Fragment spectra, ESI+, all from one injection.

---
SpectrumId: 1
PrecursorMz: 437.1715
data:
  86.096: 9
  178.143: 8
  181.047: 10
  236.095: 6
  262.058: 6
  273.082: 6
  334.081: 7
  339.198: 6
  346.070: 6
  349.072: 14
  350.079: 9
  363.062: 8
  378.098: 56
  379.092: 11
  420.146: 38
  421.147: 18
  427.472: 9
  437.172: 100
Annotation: Tentative composition C24H25N2O6+. A better scan would help confirm this. Eluted at 3.2 min.
Assigned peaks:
  m/z 86.096 C5H12N+
  m/z 181.047 C4H9N2O6+
  m/z 349.072 C20H13O6+ (C4H12N2 lost)
  m/z 378.098 C21H16NO6+ (C3H9N lost)
  m/z 379.092 C20H15N2O6+ (C4H10 lost)
  m/z 420.146 C24H22NO6+ (NH3 lost)
  m/z 437.172 C24H25N2O6+ precursor

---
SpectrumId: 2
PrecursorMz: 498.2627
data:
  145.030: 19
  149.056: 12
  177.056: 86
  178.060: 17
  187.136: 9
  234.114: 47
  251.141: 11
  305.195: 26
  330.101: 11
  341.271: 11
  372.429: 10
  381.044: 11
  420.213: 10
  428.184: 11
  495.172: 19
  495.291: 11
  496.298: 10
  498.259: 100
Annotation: Tentatively Di-feruloyl-spermidine, COc1cc(C=CC(=O)NCCCCNCCCNC(=O)C=Cc2ccc(O)c(OC)c2)ccc1O or a related isomer (C27H35N3O6, [M+H]+). Eluted at 2.9 min.
Chance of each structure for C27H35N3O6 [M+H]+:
  Di-feruloyl-spermidine, COc1cc(C=CC(=O)NCCCCNCCCNC(=O)C=Cc2ccc(O)c(OC)c2)ccc1O 0.38
  COc1cc(C=CC(=O)NCCCCN(CCCN)C(=O)C=Cc2ccc(O)c(OC)c2)ccc1O 0.03
  something else 0.59
Assigned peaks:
  m/z 145.030 C9H5O2+
  m/z 149.056 C4H9N2O4+
  m/z 177.056 C10H9O3+
  m/z 234.114 C13H16NO3+
  m/z 251.141 C13H19N2O3+
  m/z 420.213 C21H30N3O6+ (C6H6 lost)
  m/z 428.184 C22H26N3O6+ (C5H10 lost)
  m/z 498.259 C27H36N3O6+ precursor

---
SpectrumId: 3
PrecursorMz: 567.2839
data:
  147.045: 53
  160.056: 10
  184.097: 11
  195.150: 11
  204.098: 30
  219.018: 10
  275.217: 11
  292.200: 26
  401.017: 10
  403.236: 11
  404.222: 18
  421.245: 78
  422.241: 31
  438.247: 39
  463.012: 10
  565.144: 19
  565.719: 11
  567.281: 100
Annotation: Tentative composition C30H39N4O7+. A better scan would help confirm this. Eluted at 3.0 min.
Assigned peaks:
  m/z 147.045 C9H7O2+
  m/z 184.097 C9H14NO3+
  m/z 195.150 C11H19N2O+
  m/z 204.098 C7H14N3O4+
  m/z 404.222 C26H30NO3+
  m/z 421.245 C21H33N4O5+
  m/z 567.281 C30H39N4O7+ precursor

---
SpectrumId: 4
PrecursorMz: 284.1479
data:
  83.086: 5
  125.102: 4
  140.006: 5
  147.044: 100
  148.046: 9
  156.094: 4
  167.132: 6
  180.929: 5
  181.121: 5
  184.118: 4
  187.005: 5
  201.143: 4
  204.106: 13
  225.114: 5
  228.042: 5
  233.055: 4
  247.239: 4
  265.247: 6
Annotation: Formula candidates: C14H22NO5+, score 0.12. Eluted at 3.0 min.

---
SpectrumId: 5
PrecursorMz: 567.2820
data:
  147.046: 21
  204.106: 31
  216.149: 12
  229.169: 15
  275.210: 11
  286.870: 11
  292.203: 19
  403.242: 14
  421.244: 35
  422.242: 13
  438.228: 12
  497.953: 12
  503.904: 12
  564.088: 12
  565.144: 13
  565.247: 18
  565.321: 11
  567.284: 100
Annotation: Tentative composition C30H39N4O7+. A better scan would help confirm this. Eluted at 3.0 min.

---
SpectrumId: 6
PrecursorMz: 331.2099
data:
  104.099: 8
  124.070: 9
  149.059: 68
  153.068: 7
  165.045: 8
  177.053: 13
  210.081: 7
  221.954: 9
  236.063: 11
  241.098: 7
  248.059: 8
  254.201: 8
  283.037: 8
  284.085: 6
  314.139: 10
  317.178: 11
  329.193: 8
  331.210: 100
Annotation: Unknown. Eluted at 3.1 min.

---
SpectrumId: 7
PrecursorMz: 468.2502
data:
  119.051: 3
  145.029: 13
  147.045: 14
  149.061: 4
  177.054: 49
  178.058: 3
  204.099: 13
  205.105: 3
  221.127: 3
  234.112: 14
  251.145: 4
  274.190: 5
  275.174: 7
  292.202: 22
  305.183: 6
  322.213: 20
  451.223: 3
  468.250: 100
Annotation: Tentatively COc1cc(C=CC(=O)NCCCCN(CCCN)C(=O)C=Cc2ccc(O)cc2)ccc1O or a related isomer (C26H33N3O5, [M+H]+). Class: Cinnamic acids and derivatives. Eluted at 2.9 min.
Chance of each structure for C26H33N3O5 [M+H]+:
  COc1cc(C=CC(=O)NCCCCN(CCCN)C(=O)C=Cc2ccc(O)cc2)ccc1O 0.12
  COc1cc(C=CC(=O)NCCCCNCCCNC(=O)C=Cc2ccc(O)cc2)ccc1O 0.11
  COc1cc(C=CC(=O)N(CCCCN)CCCNC(=O)C=Cc2ccc(O)cc2)ccc1O 0.10
  COc1cc(C=CC(=O)NCCCNCCCCNC(=O)C=Cc2ccc(O)cc2)ccc1O 0.05
  something else 0.62
Assigned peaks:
  m/z 145.029 C9H5O2+
  m/z 147.045 C9H7O2+
  m/z 204.099 C7H14N3O4+
  m/z 221.127 C12H17N2O2+
  m/z 234.112 C13H16NO3+
  m/z 251.145 C18H19O+
  m/z 274.190 C16H24N3O+
  m/z 275.174 C16H23N2O2+
  m/z 292.202 C16H26N3O2+
  m/z 322.213 C17H28N3O3+
  m/z 451.223 C26H31N2O5+ (NH3 lost)
  m/z 468.250 C26H34N3O5+ precursor

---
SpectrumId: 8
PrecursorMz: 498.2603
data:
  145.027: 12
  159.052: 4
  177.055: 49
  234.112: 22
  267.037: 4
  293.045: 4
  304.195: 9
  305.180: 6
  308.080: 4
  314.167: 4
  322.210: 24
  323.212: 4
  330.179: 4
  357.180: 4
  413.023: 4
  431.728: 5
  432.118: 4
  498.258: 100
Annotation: Tentatively Di-feruloyl-spermidine, COc1cc(C=CC(=O)NCCCCNCCCNC(=O)C=Cc2ccc(O)c(OC)c2)ccc1O (C27H35N3O6, [M+H]+). Eluted at 2.9 min.
Chance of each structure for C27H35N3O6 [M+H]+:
  Di-feruloyl-spermidine, COc1cc(C=CC(=O)NCCCCNCCCNC(=O)C=Cc2ccc(O)c(OC)c2)ccc1O 0.55
  COc1cc(C=CC(=O)NCCCN(CCCCN)C(=O)C=Cc2ccc(O)c(OC)c2)ccc1O 0.12
  COc1cc(C=CC(=O)NCCCCN(CCCN)C(=O)C=Cc2ccc(O)c(OC)c2)ccc1O 0.06
  COc1cc(C=CC(=O)N(CCCCNCCCN)C(=O)C=Cc2ccc(O)c(OC)c2)ccc1O 0.04
  something else 0.23
Assigned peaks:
  m/z 177.055 C10H9O3+
  m/z 234.112 C13H16NO3+
  m/z 357.180 C20H25N2O4+
  m/z 498.258 C27H36N3O6+ precursor

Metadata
Species: Homo sapiens
Acquired on: impact
Clinical group: healthy
Method: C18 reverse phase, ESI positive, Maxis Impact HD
Time: day 0
Material: feces
Extract: ethanol-water (9:1)
Study: Malawi Legume Study
Accession: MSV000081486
